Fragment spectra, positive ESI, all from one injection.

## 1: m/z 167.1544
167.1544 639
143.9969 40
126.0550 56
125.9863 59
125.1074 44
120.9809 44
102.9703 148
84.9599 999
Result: Ion formula probably C10H19N2+. Another ion of the same compound would help confirm this. Much of the strong signal is not assigned to this ion. Elutes at 3.7 min.

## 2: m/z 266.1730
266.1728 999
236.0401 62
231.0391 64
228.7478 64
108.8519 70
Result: Composition C13H25NNaO3+; not identified further. Another ion of the same compound would help confirm this. Elutes at 3.7 min.

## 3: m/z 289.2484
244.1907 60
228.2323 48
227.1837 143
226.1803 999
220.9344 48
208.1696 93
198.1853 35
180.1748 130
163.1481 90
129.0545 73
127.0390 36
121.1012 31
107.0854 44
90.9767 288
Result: Ion formula probably C15H33N2O3+. Confidence 0.61. Elutes at 3.6 min.
Fragment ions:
m/z 244.1907 C13H26NO3+ (loss of C2H7N)
m/z 228.2323 C14H30NO+ (loss of CH3NO2)
m/z 226.1803 C13H24NO2+ (loss of C2H9NO)
m/z 208.1696 C13H22NO+ (loss of C2H11NO2)
m/z 180.1748 C12H22N+
m/z 163.1481 C12H19+
m/z 129.0545 C6H9O3+
m/z 107.0854 C8H11+

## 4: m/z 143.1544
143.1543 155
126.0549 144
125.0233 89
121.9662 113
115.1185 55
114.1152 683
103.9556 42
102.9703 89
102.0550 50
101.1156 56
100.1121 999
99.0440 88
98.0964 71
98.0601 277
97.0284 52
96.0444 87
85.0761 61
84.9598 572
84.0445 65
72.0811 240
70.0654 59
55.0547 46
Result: Ion C8H19N2+, likely [M+H]+ of C8H18N2; structure open. Confidence 0.81. Elutes at 3.6 min.
Fragment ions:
m/z 143.1543 C8H19N2+ precursor
m/z 100.1121 C6H14N+ (loss of C2H5N)
m/z 98.0964 C6H12N+ (loss of C2H7N)
m/z 85.0761 C4H9N2+ (loss of C4H10)
m/z 72.0811 C4H10N+ (loss of C4H9N)
m/z 70.0654 C4H8N+ (loss of C4H11N)
m/z 55.0547 C4H7+ (loss of C4H12N2)

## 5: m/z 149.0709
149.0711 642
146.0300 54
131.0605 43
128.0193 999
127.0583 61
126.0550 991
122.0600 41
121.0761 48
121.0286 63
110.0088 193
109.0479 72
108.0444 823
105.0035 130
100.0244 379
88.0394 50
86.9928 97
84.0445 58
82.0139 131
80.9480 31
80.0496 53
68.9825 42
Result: Composition C8H9N2O+; not identified further. This scan alone may not settle the call. Much of the strong signal is not assigned to this ion. Elutes at 3.6 min.

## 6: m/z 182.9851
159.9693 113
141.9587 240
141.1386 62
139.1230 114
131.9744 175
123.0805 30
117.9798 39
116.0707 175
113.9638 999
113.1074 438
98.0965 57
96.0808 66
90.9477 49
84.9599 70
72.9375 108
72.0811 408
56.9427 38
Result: Likely inorganic or metal-containing ion. Confidence 0.80. Elutes at 3.7 min.

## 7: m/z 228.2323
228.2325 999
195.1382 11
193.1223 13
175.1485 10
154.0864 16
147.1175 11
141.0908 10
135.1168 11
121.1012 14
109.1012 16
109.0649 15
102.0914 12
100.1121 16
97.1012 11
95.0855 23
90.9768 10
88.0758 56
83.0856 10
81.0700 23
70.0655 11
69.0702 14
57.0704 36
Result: Ion C14H30NO+, likely [M+H]+ of C14H29NO; structure open. Confidence 0.85. Elutes at 3.7 min.
Candidates, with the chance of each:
46% Tetradecanamide, CCCCCCCCCCCCCC(N)=O as [M+H]+
10% tetradec-8-en-2-one, CCCCCC=CCCCCCC(C)=O as [M+NH4]+
44% something else
Fragment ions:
m/z 228.2325 C14H30NO+ precursor
m/z 121.1012 C9H13+
m/z 109.1012 C8H13+
m/z 102.0914 C5H12NO+
m/z 100.1121 C6H14N+
m/z 97.1012 C7H13+
m/z 95.0855 C7H11+
m/z 88.0758 C4H10NO+
m/z 83.0856 C6H11+
m/z 81.0700 C6H9+
m/z 70.0655 C4H8N+
m/z 69.0702 C5H9+
m/z 57.0704 C4H9+

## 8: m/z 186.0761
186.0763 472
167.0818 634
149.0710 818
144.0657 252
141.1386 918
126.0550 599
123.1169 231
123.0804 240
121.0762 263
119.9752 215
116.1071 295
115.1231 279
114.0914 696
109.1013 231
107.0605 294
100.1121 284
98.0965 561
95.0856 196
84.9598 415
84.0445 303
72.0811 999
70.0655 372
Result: Ion formula probably C8H12NO4+. Elutes at 3.7 min.

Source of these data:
Species: Homo sapiens
Mass spectrometer: Q Exactive
Study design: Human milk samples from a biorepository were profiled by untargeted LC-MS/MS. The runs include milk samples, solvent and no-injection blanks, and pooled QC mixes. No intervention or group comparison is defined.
Sample metadata: material: human milk
